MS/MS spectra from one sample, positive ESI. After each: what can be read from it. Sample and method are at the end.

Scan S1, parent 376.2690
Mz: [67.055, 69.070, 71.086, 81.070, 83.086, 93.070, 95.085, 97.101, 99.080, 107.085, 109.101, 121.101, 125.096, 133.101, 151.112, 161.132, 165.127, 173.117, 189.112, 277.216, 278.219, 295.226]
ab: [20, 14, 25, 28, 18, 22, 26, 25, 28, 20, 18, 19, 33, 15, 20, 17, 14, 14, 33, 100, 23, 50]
label: ["C5H7+", "C5H9+", "C5H11+", "C6H9+", "C6H11+", "C7H9+", "C7H11+", "C7H13+", "C6H11O+", "C8H11+", "C8H13+", "C9H13+", "C8H13O+", "C10H13+", "C10H15O+", "C12H17+", "C11H17O+", "C9H17O3+", "C9H17O4+ (loss of C10H21NO2)", "C18H29O2+ (loss of CH9NO4)", null, "C18H31O3+ (loss of CH7NO3)"]
Interpretation: Likely formula C19H34O6 ([M+NH4]+, ion C19H38NO6+). This scan alone may not settle the call. Estimated probability 0.84. Retention time: 253 s.

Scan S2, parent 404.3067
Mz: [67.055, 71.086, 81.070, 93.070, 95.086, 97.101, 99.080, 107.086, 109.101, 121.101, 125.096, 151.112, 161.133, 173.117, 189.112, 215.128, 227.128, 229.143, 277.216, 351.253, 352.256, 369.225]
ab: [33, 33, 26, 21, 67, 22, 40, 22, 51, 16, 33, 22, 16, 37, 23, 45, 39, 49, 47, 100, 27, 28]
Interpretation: By mass alone: 173.117 C9H17O3+, 161.133 C12H17+, 121.101 C9H13+, 109.101 C8H13+, 107.086 C8H11+, 97.101 C7H13+, 95.086 C7H11+, 93.070 C7H9+, 81.070 C6H9+, 71.086 C5H11+, 67.055 C5H7+. No confident formula. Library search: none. Retention time: 258 s.

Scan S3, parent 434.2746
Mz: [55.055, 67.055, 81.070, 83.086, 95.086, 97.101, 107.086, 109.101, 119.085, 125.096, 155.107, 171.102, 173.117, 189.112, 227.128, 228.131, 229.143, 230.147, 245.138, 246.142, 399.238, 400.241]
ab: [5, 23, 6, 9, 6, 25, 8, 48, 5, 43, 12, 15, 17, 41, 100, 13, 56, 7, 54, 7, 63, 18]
label: ["C4H7+", "C5H7+", "C6H9+", "C6H11+", "C7H11+", "C7H13+", "C8H11+", "C8H13+", "C9H11+", "C8H13O+", "C9H15O2+", "C9H15O3+", "C9H17O3+", "C9H17O4+", "C12H19O4+", null, "C12H21O4+", null, "C12H21O5+ (loss of C9H19NO3)", null, "C21H35O7+ (loss of H2O + NH3)", null]
Interpretation: Likely formula C21H36O8 ([M+NH4]+, ion C21H40NO8+). Estimated probability 0.99. Retention time: 260 s.

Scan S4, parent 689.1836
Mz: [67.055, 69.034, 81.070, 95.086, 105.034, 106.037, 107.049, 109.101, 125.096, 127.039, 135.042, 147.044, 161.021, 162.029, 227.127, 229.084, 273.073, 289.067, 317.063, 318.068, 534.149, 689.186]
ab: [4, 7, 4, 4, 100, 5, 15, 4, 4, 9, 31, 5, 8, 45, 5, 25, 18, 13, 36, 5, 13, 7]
label: [null, "C4H5O+", null, null, "C7H5O+", null, "C7H7O+", "C8H13+", "C8H13O+", "C6H7O3+", "C6H8NaO2+", "C9H7O2+", "C7H6NaO3+", "C7H7NaO3+•", "C12H19O4+", "C12H14NaO3+", "C13H14NaO5+", "C13H14NaO6+", "C14H14NaO7+", null, null, "C34H34NaO14+ (precursor)"]
Interpretation: Likely formula C34H34O14 ([M+Na]+, ion C34H34NaO14+). Estimated probability 0.78. Retention time: 261 s.

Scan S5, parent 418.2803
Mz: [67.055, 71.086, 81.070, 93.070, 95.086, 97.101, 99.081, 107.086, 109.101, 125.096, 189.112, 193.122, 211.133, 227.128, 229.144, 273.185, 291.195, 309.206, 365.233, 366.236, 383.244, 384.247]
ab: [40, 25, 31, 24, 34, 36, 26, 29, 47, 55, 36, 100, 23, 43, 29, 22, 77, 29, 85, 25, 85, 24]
label: ["C5H7+", "C5H11+", "C6H9+", "C7H9+", "C7H11+", "C7H13+", "C6H11O+", "C8H11+", "C8H13+", "C8H13O+", "C9H17O4+", "C12H17O2+", "C12H19O3+", "C12H19O4+ (loss of C9H21NO3)", "C12H21O4+ (loss of C9H19NO3)", "C18H25O2+ (loss of C3H15NO5)", "C18H27O3+ (loss of C3H13NO4)", "C18H29O4+ (loss of C3H11NO3)", "C21H33O5+ (loss of 2 H2O + NH3)", null, "C21H35O6+ (loss of H2O + NH3)", null]
Interpretation: Likely formula C21H36O7 ([M+NH4]+, ion C21H40NO7+). Estimated probability 0.76. Retention time: 262 s.

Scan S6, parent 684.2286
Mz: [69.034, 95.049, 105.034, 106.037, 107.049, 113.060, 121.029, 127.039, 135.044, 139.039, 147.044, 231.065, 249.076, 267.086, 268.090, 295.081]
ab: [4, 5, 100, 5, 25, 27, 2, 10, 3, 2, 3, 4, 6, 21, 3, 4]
label: ["C4H5O+", "C6H7O+", "C7H5O+", null, "C7H7O+", "C6H9O2+", null, "C6H7O3+", null, null, null, null, "C13H13O5+", "C13H15O6+", null, "C14H15O7+"]
Interpretation: Likely formula C34H34O14 ([M+NH4]+, ion C34H38NO14+). This ion alone may not settle the call. Estimated probability 0.72. Retention time: 262 s.

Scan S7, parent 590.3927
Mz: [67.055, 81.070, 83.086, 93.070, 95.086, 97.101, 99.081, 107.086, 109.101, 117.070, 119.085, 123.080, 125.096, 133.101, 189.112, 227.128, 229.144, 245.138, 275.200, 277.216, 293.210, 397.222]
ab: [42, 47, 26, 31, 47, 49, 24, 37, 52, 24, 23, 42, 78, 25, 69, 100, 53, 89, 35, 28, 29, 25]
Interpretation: By mass alone: 133.101 C10H13+, 119.085 C9H11+, 117.070 C9H9+, 109.101 C8H13+, 107.086 C8H11+, 99.081 C6H11O+, 97.101 C7H13+, 95.086 C7H11+, 93.070 C7H9+, 83.086 C6H11+, 81.070 C6H9+, 67.055 C5H7+. No confident formula. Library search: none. Retention time: 264 s.

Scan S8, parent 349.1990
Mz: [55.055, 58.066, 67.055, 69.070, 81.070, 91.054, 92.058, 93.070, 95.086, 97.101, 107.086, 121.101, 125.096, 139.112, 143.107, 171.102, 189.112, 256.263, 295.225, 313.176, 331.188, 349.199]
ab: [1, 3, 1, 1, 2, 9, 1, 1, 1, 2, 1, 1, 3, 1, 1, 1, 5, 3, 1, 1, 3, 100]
label: ["C4H7+", null, "C5H7+", "C5H9+", "C6H9+", "C7H7+", null, "C7H9+", "C7H11+", "C7H13+", "C8H11+", "C9H13+", "C8H13O+", "C9H15O+", "C8H15O2+", "C9H15O3+ (loss of C9H15NaO2)", "C9H17O4+ (loss of C9H13NaO)", null, null, null, "C18H28NaO4+ (loss of H2O)", "C18H30NaO5+ (precursor)"]
Interpretation: Likely formula C18H30O5 ([M+Na]+, ion C18H30NaO5+). Estimated probability 0.77. Retention time: 266 s.

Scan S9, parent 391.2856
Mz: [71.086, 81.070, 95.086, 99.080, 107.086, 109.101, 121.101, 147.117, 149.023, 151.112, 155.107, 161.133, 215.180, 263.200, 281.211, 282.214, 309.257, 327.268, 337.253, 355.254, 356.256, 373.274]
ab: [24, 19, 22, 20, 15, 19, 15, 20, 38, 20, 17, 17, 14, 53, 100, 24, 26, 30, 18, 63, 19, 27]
label: ["C5H11+", "C6H9+", "C7H11+", "C6H11O+", "C8H11+", "C8H13+", "C9H13+", "C11H15+", "C8H5O3+", "C10H15O+", "C9H15O2+", "C12H17+", "C16H23+ (loss of C8H16O4)", "C17H27O2+ (loss of C7H12O2)", "C17H29O3+ (loss of C7H10O)", null, "C23H33+ (loss of CH6O4)", "C23H35O+ (loss of CH2O2 + H2O)", "C24H33O+ (loss of 3 H2O)", null, null, "C24H37O3+ (loss of H2O)"]
Interpretation: Tentative composition C24H39O4+. Class: Steroids and steroid derivatives. Estimated probability 0.86. Retention time: 272 s.

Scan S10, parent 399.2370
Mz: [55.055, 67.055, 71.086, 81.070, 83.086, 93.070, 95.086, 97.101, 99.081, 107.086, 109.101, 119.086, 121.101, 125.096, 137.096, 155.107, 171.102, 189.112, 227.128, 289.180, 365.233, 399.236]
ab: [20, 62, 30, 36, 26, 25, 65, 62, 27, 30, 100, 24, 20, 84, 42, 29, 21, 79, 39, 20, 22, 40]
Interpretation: Ranked ion formulas (unconfirmed): C21H35O7+ (score 0.90, explains 100%). Assuming C21H35O7+: peaks explained: 289.180 C18H25O3+, 227.128 C12H19O4+, 189.112 C9H17O4+, 171.102 C9H15O3+, 155.107 C9H15O2+, 137.096 C9H13O+, 125.096 C8H13O+, 121.101 C9H13+, 119.086 C9H11+, 109.101 C8H13+, 107.086 C8H11+, 99.081 C6H11O+, 97.101 C7H13+, 95.086 C7H11+, 93.070 C7H9+, 83.086 C6H11+, 81.070 C6H9+, 71.086 C5H11+, 67.055 C5H7+, 55.055 C4H7+. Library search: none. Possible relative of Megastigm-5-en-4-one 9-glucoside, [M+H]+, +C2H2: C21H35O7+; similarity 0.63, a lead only. Retention time: 273 s.

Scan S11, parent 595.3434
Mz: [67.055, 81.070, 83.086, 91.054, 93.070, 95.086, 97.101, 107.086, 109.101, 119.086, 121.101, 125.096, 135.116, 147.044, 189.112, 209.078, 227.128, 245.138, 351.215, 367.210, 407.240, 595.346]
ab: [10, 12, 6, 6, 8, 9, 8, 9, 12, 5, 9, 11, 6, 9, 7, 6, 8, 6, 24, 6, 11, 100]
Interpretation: By mass alone: 135.116 C10H15+, 125.096 C8H13O+, 121.101 C9H13+, 119.086 C9H11+, 109.101 C8H13+, 107.086 C8H11+, 97.101 C7H13+, 95.086 C7H11+, 93.070 C7H9+, 91.054 C7H7+, 83.086 C6H11+, 81.070 C6H9+, 67.055 C5H7+. Commonly read as 91.054 (benzyl or tropylium), though other structures fit. Ranked ion formulas (unconfirmed): C30H52NaO10+ (score 0.14, explains 100%). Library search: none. Retention time: 276 s.

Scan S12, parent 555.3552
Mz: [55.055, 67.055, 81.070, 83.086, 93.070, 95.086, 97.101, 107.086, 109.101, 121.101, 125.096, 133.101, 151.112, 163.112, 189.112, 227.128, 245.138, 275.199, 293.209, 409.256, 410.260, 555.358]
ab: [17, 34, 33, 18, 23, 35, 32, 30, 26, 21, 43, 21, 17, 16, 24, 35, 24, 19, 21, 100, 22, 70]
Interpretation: By mass alone: 151.112 C10H15O+, 133.101 C10H13+, 121.101 C9H13+, 109.101 C8H13+, 107.086 C8H11+, 97.101 C7H13+, 95.086 C7H11+, 93.070 C7H9+, 83.086 C6H11+, 81.070 C6H9+, 67.055 C5H7+, 55.055 C4H7+. Ranked ion formulas (unconfirmed): C30H51O9+ (score 0.12, explains 91%). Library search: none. Retention time: 279 s.

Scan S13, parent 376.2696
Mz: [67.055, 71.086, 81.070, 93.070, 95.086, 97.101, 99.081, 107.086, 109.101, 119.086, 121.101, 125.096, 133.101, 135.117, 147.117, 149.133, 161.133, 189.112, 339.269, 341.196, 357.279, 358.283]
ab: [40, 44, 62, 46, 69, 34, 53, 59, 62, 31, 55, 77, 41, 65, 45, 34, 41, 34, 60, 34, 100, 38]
label: ["C5H7+", "C5H11+", "C6H9+", "C7H9+", "C7H11+", "C7H13+", "C6H11O+", "C8H11+", "C8H13+", "C9H11+", "C9H13+", "C8H13O+", "C10H13+", "C10H15+", "C11H15+", "C11H17+", "C12H17+", "C9H17O4+ (loss of C10H21NO2)", null, null, null, null]
Interpretation: Tentative composition C19H38NO6+. This ion alone may not settle the call. Estimated probability 0.63. Retention time: 280 s.

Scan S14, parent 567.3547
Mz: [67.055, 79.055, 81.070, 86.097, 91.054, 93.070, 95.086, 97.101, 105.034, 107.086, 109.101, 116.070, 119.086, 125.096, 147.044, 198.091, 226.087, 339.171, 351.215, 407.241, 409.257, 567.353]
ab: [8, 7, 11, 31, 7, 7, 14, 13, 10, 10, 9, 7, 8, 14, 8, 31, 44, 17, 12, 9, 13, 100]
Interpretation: By mass alone: 119.086 C9H11+, 116.070 C5H10NO2+, 109.101 C8H13+, 107.086 C8H11+, 97.101 C7H13+, 95.086 C7H11+, 93.070 C7H9+, 91.054 C7H7+, 86.097 C5H12N+, 81.070 C6H9+, 79.055 C6H7+, 67.055 C5H7+. Commonly read as 91.054 (benzyl or tropylium), 86.097 (leucine or isoleucine immonium), though other structures fit. No confident formula. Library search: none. Retention time: 281 s.

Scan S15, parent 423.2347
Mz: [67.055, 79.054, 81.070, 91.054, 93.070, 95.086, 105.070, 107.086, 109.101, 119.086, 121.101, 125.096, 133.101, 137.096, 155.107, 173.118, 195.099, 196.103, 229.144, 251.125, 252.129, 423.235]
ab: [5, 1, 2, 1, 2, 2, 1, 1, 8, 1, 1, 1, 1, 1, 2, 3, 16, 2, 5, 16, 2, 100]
label: ["C5H7+", "C6H7+", "C6H9+", "C7H7+", "C7H9+", "C7H11+", "C8H9+", "C8H11+", "C8H13+", "C9H11+", "C9H13+", "C8H13O+", "C10H13+", "C9H13O+", "C9H15O2+", "C9H17O3+", "C9H16NaO3+", null, "C12H21O4+ (loss of C9H15NaO3)", "C12H20NaO4+ (loss of C9H16O3)", null, "C21H36NaO7+ (precursor)"]
Interpretation: Likely formula C21H36O7 ([M+Na]+, ion C21H36NaO7+). Class: Glycerolipids. Estimated probability 0.84. Retention time: 282 s.

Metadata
Species: Mus musculus
Mass spectrometer: Q Exactive
Preparation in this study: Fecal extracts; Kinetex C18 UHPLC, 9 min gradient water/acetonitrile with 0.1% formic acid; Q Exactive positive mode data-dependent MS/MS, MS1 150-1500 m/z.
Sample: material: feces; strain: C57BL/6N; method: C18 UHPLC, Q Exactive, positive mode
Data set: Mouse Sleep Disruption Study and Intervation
